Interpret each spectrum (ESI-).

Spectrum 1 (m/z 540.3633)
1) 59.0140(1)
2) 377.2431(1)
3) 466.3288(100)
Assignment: Best ion formula, uncertain: C26H55NO8P-. Class: Glycerophospholipids. Confidence 0.79. Observed at 3.1 min. Energy setting: 30.
Peak formulas, by exact mass: 466.3288 C23H49NO6P- (C3H6O2 lost)

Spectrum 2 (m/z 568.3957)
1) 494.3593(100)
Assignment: C28H59NO8P-; most likely C26H56NO6P as [M+CH3COO]-. No structure assigned. Class: Glycerophospholipids. A better scan would help confirm this. Confidence 0.76. Observed at 3.1 min. Energy setting: 30.
Peak formulas, by exact mass: 494.3593 C25H53NO6P- (C3H6O2 lost)

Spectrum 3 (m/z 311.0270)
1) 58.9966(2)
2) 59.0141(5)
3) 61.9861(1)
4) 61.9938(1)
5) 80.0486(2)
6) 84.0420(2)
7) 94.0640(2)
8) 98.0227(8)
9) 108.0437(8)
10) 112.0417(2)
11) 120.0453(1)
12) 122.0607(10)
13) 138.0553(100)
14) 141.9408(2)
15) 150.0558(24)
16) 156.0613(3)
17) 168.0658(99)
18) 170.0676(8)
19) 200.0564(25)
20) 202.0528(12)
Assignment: Formula candidates: C11H11N4O3S2- (score 0.70, explains 94%). Top candidate: [M-H]- of C11H12N4O3S2. Assuming C11H11N4O3S2-: assigned ions: 150.0558 C8H8NO2-, 138.0553 C7H8NO2-, 122.0607 C7H8NO-, 59.0141 C2H3O2-. Observed at 3.1 min. Energy setting: 30.

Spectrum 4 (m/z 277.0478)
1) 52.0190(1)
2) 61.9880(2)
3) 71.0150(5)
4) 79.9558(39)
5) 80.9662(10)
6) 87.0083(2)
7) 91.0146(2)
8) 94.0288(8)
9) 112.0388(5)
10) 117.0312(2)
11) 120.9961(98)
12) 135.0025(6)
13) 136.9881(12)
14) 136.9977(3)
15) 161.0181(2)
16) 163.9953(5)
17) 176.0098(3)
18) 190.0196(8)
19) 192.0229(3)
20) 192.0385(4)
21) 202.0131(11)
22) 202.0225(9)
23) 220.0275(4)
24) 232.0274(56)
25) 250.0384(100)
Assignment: Best ion formula, uncertain: C9H13N2O6S-. Confidence 0.51. Observed at 3.1 min. Energy setting: 30.
Peak formulas, by exact mass: 250.0384 C8H12NO6S- (HCN lost); 232.0274 C8H10NO5S- (CH3NO lost); 220.0275 C7H10NO5S- (C2H3NO lost); 120.9961 C3H5O3S-; 112.0388 C5H6NO2-; 94.0288 C5H4NO-; 80.9662 HO3S-; 71.0150 C3H3O2-

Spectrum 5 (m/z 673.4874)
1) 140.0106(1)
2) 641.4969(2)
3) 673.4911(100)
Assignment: Best ion formula, uncertain: C36H70N2O7P-. Observed at 3.1 min. Energy setting: 30.

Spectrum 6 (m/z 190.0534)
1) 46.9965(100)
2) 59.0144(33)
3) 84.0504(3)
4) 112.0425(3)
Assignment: [M-H]- of C7H13NO3S; best candidate, uncertain: N-acetyl-dl-methionine, CSCCC(NC(C)=O)C(=O)O. Class: Carboxylic acids and derivatives. Confidence 0.67. Observed at 3.1 min. Energy setting: 30.
Possible structures for C7H13NO3S [M-H]- (probability): N-acetyl-dl-methionine, CSCCC(NC(C)=O)C(=O)O: 0.67; not listed: 0.33
Peak formulas, by exact mass: 59.0144 C2H3O2-; 46.9965 CH3S-

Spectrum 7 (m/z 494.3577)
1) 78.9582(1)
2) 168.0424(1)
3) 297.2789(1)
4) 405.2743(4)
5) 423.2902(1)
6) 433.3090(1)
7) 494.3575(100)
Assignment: Best ion formula, uncertain: C25H53NO6P-. Confidence 0.68. Observed at 3.1 min. Energy setting: 30.
Possible structures for C25H54NO6P [M-H]- (probability): CCCCCCCCCCCCCCCCCCOCC(O)COP(=O)(O)OCCN(C)C: 0.15; not listed: 0.85
Peak formulas, by exact mass: 494.3575 C25H53NO6P- (precursor); 433.3090 C23H46O5P- (C2H7NO lost); 405.2743 C21H42O5P- (C4H11NO lost); 297.2789 C19H37O2-; 168.0424 C4H11NO4P-; 78.9582 O3P-

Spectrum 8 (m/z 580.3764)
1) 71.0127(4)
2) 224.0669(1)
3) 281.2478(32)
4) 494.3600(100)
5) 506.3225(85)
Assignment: Formula candidates: C32H55NO6P- (score 0.70, explains 100%). Top candidate: [M-H]- of C32H56NO6P. Assuming C32H55NO6P-: fragment formulas: 281.2478 C18H33O2-, 71.0127 C3H3O2-. Observed at 3.1 min. Energy setting: 30.

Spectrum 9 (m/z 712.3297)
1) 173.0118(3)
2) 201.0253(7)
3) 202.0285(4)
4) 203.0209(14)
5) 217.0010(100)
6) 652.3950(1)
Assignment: Formula candidates: C45H46NO7- (score 0.22, explains 95%); C38H50NO12- (score 0.17, explains 95%). Observed at 3.1 min. Energy setting: 30.

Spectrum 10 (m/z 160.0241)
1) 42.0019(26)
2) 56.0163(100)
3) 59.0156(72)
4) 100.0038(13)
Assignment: Best ion formula, uncertain: C5H6NO5-. Some main peaks are unassigned, so the spectrum may be mixed. Observed at 3.1 min. Energy setting: 30.

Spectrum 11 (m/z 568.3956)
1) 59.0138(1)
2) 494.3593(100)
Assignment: C28H59NO8P-; most likely C26H56NO6P as [M+CH3COO]-. No structure assigned. Confidence 0.82. Observed at 3.1 min. Energy setting: 30.
Peak formulas, by exact mass: 494.3593 C25H53NO6P- (C3H6O2 lost)

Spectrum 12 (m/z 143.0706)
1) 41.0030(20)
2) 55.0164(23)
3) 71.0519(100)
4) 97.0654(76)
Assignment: Composition C7H11O3-; not identified further. A better scan would help confirm this. Confidence 0.98. Observed at 3.1 min. Energy setting: 30.
Peak formulas, by exact mass: 97.0654 C6H9O- (CH2O2 lost); 71.0519 C4H7O- (C3H4O2 lost); 41.0030 C2HO-

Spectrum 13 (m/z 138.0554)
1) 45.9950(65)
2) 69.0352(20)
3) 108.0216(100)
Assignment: C7H8NO2-; most likely C7H9NO2 as [M-H]-. No structure assigned. Confidence 0.86. Observed at 3.1 min. Energy setting: 30.
Possible structures for C7H9NO2 [M-H]- (probability): 4-(aminomethoxy)phenol, NCOc1ccc(O)cc1: 0.13; not listed: 0.87
Peak formulas, by exact mass: 69.0352 C4H5O- (C3H3NO lost)

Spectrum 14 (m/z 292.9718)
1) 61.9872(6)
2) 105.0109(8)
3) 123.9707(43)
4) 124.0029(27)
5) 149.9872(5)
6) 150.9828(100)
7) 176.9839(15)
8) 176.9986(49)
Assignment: Reads as inorganic or metal-containing ion. Confidence 0.80. Observed at 3.1 min. Energy setting: 30.

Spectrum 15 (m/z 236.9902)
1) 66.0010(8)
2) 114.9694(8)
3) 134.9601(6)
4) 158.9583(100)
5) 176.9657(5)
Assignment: Reads as inorganic or metal-containing ion. Confidence 0.80. Observed at 3.1 min. Energy setting: 30.

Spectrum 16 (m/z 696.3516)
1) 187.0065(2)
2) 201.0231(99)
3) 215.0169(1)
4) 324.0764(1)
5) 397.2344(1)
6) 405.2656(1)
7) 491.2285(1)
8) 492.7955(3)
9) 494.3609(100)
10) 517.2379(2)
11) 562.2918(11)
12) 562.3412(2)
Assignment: Formula candidates: C42H50NO8- (score 0.31, explains 91%). Observed at 3.1 min. Energy setting: 30.

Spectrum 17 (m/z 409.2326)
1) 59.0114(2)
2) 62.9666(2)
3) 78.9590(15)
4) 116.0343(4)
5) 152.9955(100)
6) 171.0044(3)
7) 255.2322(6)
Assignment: Likely the lipid LPA 16:0 (C19H39O7P, [M-H]-). Confidence 0.84. Observed at 3.1 min. Energy setting: 30.
Peak formulas, by exact mass: 255.2322 C16H31O2-; 152.9955 C3H6O5P-; 78.9590 O3P-

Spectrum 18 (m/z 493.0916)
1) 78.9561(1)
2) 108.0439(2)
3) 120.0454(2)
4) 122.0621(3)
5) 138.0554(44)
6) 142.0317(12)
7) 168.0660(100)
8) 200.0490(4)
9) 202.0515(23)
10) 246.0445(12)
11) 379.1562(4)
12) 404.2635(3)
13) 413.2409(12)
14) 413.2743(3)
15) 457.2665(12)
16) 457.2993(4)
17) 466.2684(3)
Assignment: Best ion formula, uncertain: C18H25N2O10S2-. Confidence 0.65. Observed at 3.1 min. Energy setting: 30.
Peak formulas, by exact mass: 202.0515 C11H8NO3-; 168.0660 C8H10NO3-; 142.0317 C6H8NOS-; 138.0554 C7H8NO2-

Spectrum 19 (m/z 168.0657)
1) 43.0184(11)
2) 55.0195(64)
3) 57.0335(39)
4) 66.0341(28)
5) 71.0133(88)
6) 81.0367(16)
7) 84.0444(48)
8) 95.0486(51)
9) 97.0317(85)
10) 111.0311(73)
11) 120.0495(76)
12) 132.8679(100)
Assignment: Best ion formula, uncertain: C8H10NO3-. Confidence 0.52. Observed at 3.1 min. Energy setting: 30.
Peak formulas, by exact mass: 95.0486 C6H7O- (C2H3NO2 lost); 84.0444 C4H6NO- (C4H4O2 lost); 71.0133 C3H3O2- (C5H7NO lost); 66.0341 C4H4N-; 57.0335 C3H5O-; 55.0195 C3H3O-; 43.0184 C2H3O-

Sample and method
Instrument: ABI Sciex 6600 TripleTOF
Run type: pooled QC
Method: HILIC, negative mode
This injection: material: Holobiont; sample source: holobiont; chromatography: HILIC; ACQUITY UPLC BEH Amide (100 x 2.1mm,1.7um)
Title: Lineage-Specific Thermal Tolerance Mechanisms in Stony and Soft Corals: Insights from Photophysiology and Metabolomics
